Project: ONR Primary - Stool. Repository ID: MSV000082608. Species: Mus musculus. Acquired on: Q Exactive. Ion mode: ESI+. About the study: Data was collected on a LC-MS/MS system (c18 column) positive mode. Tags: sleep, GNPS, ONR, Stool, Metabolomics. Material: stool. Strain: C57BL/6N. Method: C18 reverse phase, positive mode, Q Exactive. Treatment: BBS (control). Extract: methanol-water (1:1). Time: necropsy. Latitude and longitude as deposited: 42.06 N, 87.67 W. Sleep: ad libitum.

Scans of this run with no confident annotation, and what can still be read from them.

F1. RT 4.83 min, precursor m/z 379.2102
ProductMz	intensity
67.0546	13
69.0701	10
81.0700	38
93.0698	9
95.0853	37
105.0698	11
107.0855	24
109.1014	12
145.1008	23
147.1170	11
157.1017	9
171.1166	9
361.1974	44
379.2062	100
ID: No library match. No confident formula. By mass alone: 171.1166 C13H15+, 157.1017 C12H13+, 147.1170 C11H15+, 145.1008 C11H13+, 109.1014 C8H13+, 107.0855 C8H11+, 105.0698 C8H9+, 95.0853 C7H11+, 93.0698 C7H9+, 81.0700 C6H9+, 69.0701 C5H9+, 67.0546 C5H7+.

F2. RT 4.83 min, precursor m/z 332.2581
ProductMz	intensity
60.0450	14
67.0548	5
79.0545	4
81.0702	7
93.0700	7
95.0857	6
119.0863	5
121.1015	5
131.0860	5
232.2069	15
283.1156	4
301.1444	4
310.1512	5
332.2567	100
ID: Ion formula C21H34NO2+; adduct and structure open. A better scan would help confirm this. Estimated probability 0.91.
Assigned peaks: 60.0450 C2H6NO+; 67.0548 C5H7+; 79.0545 C6H7+; 81.0702 C6H9+; 93.0700 C7H9+; 95.0857 C7H11+; 119.0863 C9H11+; 121.1015 C9H13+; 131.0860 C10H11+; 232.2069 C16H26N+ loss of C5H8O2; 332.2567 precursor

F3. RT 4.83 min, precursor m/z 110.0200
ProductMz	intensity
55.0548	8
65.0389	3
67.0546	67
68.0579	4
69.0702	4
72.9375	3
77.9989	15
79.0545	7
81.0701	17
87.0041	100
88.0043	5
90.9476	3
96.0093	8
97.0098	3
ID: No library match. No confident formula.

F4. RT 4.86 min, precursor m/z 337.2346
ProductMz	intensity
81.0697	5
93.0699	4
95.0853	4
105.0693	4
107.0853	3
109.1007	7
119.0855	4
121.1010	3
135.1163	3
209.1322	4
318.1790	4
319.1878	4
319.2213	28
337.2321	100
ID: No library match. No confident formula. By mass alone: 135.1163 C10H15+, 121.1010 C9H13+, 119.0855 C9H11+, 109.1007 C8H13+, 107.0853 C8H11+, 105.0693 C8H9+, 95.0853 C7H11+, 93.0699 C7H9+, 81.0697 C6H9+.

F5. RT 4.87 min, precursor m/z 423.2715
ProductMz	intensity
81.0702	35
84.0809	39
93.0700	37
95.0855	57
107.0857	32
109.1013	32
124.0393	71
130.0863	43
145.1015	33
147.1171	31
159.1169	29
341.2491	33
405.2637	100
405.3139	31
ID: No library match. No confident formula. By mass alone: 159.1169 C12H15+, 147.1171 C11H15+, 145.1015 C11H13+, 130.0863 C6H12NO2+, 124.0393 C6H6NO2+, 109.1013 C8H13+, 107.0857 C8H11+, 95.0855 C7H11+, 93.0700 C7H9+, 84.0809 C5H10N+, 81.0702 C6H9+. Often a marker: 84.0809 (lysine or pipecolate immonium); isomers are possible.

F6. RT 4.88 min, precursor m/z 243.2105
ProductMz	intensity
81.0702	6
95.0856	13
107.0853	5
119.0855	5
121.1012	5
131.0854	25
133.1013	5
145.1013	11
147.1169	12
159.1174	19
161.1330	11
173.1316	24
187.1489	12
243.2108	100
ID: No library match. No confident formula. Neutral losses: C4H8 to 187.1489. By mass alone: 161.1330 C12H17+, 159.1174 C12H15+, 147.1169 C11H15+, 145.1013 C11H13+, 133.1013 C10H13+, 131.0854 C10H11+, 121.1012 C9H13+, 119.0855 C9H11+, 107.0853 C8H11+, 95.0856 C7H11+, 81.0702 C6H9+.

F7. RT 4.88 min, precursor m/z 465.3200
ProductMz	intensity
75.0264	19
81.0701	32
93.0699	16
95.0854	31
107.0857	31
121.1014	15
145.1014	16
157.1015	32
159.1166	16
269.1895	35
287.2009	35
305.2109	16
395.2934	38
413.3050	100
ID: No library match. No confident formula. By mass alone: 159.1166 C12H15+, 157.1015 C12H13+, 145.1014 C11H13+, 121.1014 C9H13+, 107.0857 C8H11+, 95.0854 C7H11+, 93.0699 C7H9+, 81.0701 C6H9+.

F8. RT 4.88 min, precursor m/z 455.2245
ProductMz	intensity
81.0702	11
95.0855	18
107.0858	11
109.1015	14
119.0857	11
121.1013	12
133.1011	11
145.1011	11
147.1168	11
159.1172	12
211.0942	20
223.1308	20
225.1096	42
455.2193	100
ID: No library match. Ranked ion formulas (unconfirmed): C21H36NaO9+ 0.30. By mass alone: 159.1172 C12H15+, 147.1168 C11H15+, 145.1011 C11H13+, 133.1011 C10H13+, 121.1013 C9H13+, 119.0857 C9H11+, 109.1015 C8H13+, 107.0858 C8H11+, 95.0855 C7H11+, 81.0702 C6H9+.
